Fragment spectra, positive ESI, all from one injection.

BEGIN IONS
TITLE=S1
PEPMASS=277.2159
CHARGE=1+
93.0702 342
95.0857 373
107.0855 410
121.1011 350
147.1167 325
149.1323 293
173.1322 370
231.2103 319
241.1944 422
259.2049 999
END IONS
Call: Low-mass fragments fit 173.1322 C13H17+, 107.0855 C8H11+, 95.0857 C7H11+. No confident formula. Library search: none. Elutes at 3.6 min.

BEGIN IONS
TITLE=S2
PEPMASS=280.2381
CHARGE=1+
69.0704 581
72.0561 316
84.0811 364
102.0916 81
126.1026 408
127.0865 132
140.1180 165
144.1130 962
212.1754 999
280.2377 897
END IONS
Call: Low-mass fragments fit 144.1130 C6H14N3O+, 126.1026 C6H12N3+, 69.0704 C5H9+. No confident formula. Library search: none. Elutes at 3.4 min.

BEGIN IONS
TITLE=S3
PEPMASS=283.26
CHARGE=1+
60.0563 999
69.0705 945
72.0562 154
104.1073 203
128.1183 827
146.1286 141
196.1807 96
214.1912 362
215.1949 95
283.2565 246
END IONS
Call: Low-mass fragments fit 128.1183 C6H14N3+, 69.0705 C5H9+. No confident formula. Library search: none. Elutes at 3.3 min.

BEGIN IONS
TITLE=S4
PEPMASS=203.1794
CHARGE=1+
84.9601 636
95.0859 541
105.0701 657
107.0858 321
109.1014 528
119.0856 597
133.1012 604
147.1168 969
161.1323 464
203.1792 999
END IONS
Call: Low-mass fragments fit 119.0856 C9H11+, 105.0701 C8H9+, 95.0859 C7H11+. No confident formula. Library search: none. Elutes at 3.3 min.

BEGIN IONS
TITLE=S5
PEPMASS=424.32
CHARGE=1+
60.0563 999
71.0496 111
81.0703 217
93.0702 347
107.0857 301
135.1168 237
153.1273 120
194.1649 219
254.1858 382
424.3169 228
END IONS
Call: Low-mass fragments fit 107.0857 C8H11+, 93.0702 C7H9+, 81.0703 C6H9+. No confident formula. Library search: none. Elutes at 3.3 min.

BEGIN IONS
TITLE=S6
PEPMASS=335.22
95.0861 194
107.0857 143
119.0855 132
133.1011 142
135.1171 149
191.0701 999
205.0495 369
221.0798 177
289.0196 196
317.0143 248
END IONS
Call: Low-mass fragments fit 119.0855 C9H11+, 107.0857 C8H11+, 95.0861 C7H11+. No confident formula. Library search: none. Elutes at 3.5 min.

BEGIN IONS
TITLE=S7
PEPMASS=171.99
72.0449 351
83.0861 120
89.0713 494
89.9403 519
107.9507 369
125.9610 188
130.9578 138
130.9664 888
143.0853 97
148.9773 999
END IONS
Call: Reads as inorganic or metal-containing ion. Elutes at 3.3 min.

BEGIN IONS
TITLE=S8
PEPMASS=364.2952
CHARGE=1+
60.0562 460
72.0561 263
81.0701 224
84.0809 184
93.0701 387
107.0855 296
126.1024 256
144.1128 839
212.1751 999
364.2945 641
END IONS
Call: Low-mass fragments fit 144.1128 C6H14N3O+, 107.0855 C8H11+, 93.0701 C7H9+. No confident formula. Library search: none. Elutes at 3.5 min.

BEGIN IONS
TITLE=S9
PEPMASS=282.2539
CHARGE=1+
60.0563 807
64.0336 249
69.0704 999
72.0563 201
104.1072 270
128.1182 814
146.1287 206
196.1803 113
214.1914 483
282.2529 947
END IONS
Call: Low-mass fragments fit 128.1182 C6H14N3+, 104.1072 C5H14NO+, 69.0704 C5H9+. No confident formula. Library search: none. Elutes at 3.3 min.

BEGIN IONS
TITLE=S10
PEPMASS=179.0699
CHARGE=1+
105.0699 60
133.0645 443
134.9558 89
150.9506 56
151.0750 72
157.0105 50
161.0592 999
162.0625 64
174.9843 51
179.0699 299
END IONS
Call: Low-mass fragments fit 105.0699 C8H9+. No confident formula. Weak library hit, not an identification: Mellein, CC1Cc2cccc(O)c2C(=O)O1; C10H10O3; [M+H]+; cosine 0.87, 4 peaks. Elutes at 3.5 min.

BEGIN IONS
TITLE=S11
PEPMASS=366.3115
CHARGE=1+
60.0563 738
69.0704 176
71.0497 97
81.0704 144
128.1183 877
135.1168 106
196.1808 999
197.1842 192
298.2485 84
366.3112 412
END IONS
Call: Low-mass fragments fit 128.1183 C6H14N3+, 81.0704 C6H9+, 69.0704 C5H9+. No confident formula. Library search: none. Elutes at 3.4 min.

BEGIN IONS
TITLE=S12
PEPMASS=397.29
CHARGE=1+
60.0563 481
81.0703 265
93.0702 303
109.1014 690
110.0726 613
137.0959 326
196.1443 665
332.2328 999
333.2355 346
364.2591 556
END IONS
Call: Low-mass fragments fit 109.1014 C8H13+, 93.0702 C7H9+, 81.0703 C6H9+. No confident formula. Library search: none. Elutes at 3.3 min.

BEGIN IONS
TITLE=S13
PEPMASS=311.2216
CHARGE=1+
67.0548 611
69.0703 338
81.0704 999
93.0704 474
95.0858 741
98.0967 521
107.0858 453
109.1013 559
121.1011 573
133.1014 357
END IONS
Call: Low-mass fragments fit 95.0858 C7H11+, 81.0704 C6H9+, 67.0548 C5H7+. No confident formula. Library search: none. Elutes at 3.4 min.

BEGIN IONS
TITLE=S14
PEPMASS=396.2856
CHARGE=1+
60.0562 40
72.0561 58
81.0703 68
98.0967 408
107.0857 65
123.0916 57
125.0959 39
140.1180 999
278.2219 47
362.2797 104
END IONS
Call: Low-mass fragments fit 140.1180 C7H14N3+, 98.0967 C6H12N+, 81.0703 C6H9+. No confident formula. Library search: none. Elutes at 3.4 min.

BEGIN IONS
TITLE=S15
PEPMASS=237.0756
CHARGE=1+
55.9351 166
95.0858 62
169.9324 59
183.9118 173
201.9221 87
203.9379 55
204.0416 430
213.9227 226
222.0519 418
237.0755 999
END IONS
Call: Low-mass fragments fit 95.0858 C7H11+. No confident formula. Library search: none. Elutes at 3.3 min.

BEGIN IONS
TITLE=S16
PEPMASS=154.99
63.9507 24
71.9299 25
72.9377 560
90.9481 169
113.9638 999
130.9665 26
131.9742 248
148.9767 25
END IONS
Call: Reads as inorganic or metal-containing ion. Elutes at 3.5 min.

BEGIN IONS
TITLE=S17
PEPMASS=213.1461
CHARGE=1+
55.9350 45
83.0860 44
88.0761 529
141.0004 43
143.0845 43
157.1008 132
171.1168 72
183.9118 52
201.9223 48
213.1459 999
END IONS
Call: No confident formula. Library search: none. Elutes at 3.4 min.

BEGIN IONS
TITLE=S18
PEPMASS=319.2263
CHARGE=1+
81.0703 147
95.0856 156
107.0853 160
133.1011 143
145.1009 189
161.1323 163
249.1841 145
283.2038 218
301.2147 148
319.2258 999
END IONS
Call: Low-mass fragments fit 107.0853 C8H11+, 95.0856 C7H11+, 81.0703 C6H9+. No confident formula. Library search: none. Elutes at 3.6 min.

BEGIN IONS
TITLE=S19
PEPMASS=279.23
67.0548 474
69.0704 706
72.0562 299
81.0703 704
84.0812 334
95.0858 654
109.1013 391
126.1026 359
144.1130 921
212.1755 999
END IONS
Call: Low-mass fragments fit 126.1026 C6H12N3+, 69.0704 C5H9+, 67.0548 C5H7+. No confident formula. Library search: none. Elutes at 3.5 min.

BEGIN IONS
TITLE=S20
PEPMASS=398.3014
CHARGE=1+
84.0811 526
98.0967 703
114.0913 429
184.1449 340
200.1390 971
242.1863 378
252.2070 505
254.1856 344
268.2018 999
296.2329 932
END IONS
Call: Low-mass fragments fit 114.0913 C6H12NO+, 98.0967 C6H12N+, 84.0811 C5H10N+. No confident formula. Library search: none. Elutes at 3.3 min.

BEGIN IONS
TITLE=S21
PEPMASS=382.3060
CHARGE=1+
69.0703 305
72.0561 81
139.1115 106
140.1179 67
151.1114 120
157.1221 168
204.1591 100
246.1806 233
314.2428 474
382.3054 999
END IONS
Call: Low-mass fragments fit 140.1179 C7H14N3+, 69.0703 C5H9+. No confident formula. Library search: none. Elutes at 3.5 min.

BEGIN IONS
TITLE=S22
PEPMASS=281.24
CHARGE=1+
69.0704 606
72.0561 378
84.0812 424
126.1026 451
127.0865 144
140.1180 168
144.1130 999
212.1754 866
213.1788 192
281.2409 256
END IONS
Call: Low-mass fragments fit 69.0704 C5H9+. No confident formula. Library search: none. Elutes at 3.5 min.

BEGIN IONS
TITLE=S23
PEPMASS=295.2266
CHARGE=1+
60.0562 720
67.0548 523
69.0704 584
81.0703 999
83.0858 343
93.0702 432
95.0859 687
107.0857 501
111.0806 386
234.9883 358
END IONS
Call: Low-mass fragments fit 95.0859 C7H11+, 81.0703 C6H9+, 69.0704 C5H9+. No confident formula. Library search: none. Elutes at 3.6 min.

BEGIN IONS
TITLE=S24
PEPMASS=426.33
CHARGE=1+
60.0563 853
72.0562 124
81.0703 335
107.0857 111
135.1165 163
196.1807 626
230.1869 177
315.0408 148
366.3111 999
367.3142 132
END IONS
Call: Low-mass fragments fit 107.0857 C8H11+, 81.0703 C6H9+. No confident formula. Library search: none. Elutes at 3.5 min.

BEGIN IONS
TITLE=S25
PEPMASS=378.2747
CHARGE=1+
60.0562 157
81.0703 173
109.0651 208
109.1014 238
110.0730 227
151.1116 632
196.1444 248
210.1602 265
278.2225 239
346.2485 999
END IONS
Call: Low-mass fragments fit 109.1014 C8H13+, 109.0651 C7H9O+, 81.0703 C6H9+. No confident formula. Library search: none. Elutes at 3.5 min.

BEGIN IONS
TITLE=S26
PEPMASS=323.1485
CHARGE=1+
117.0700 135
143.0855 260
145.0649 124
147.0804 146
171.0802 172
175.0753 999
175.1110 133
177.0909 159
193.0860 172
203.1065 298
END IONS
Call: Low-mass fragments fit 143.0855 C11H11+, 117.0700 C9H9+. No confident formula. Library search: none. Elutes at 3.4 min.

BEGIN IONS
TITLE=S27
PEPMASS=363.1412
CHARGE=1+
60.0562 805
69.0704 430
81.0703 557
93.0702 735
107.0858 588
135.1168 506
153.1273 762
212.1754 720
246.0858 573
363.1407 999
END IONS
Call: Low-mass fragments fit 107.0858 C8H11+, 93.0702 C7H9+, 81.0703 C6H9+. No confident formula. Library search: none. Elutes at 3.4 min.

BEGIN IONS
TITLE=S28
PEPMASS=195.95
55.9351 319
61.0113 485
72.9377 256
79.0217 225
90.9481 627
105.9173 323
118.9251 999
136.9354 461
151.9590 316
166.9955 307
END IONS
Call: Probably not a sample metabolite as such: iron adduct ion, FeC4H4N4S+. A better scan would help confirm this. Elutes at 3.3 min.

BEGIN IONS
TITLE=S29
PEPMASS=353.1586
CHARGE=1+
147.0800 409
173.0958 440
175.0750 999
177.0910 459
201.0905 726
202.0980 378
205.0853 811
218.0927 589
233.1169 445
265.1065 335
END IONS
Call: No confident formula. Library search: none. Elutes at 3.5 min.

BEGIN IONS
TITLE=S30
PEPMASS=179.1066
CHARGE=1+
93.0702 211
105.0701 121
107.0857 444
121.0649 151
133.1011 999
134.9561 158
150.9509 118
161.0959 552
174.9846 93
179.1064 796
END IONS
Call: Low-mass fragments fit 121.0649 C8H9O+, 107.0857 C8H11+, 93.0702 C7H9+. No confident formula. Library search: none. Elutes at 3.4 min.

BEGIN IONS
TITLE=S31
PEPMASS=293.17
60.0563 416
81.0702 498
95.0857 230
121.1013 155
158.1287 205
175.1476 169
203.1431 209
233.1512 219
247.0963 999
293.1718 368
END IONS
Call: Low-mass fragments fit 158.1287 C7H16N3O+, 95.0857 C7H11+, 81.0702 C6H9+. No confident formula. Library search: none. Elutes at 3.6 min.

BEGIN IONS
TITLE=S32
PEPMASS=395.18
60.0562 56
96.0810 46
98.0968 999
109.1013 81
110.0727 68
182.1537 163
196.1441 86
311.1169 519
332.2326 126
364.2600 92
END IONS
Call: Low-mass fragments fit 109.1013 C8H13+, 98.0968 C6H12N+. No confident formula. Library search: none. Elutes at 3.4 min.

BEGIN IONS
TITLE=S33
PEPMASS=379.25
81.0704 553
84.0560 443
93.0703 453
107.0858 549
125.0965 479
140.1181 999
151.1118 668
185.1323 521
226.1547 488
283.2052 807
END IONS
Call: Low-mass fragments fit 151.1118 C10H15O+, 140.1181 C7H14N3+, 81.0704 C6H9+. No confident formula. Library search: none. Elutes at 3.4 min.

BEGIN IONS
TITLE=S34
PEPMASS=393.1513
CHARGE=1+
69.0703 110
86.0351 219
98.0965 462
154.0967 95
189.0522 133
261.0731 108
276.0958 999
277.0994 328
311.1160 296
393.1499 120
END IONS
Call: Low-mass fragments fit 98.0965 C6H12N+, 69.0703 C5H9+. No confident formula. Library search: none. Elutes at 3.5 min.

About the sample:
Species: Euphorbiaceae
MS platform: Q-Exactive Plus
Preparation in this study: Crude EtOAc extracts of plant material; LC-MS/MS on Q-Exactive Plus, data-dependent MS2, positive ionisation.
Method: Q-Exactive Plus, ddMS2, positive mode
Setting: New Caledonia
Material: plant crude extract
Extract: ethyl acetate
Data set: New Caledonian Euphorbiaceae part2
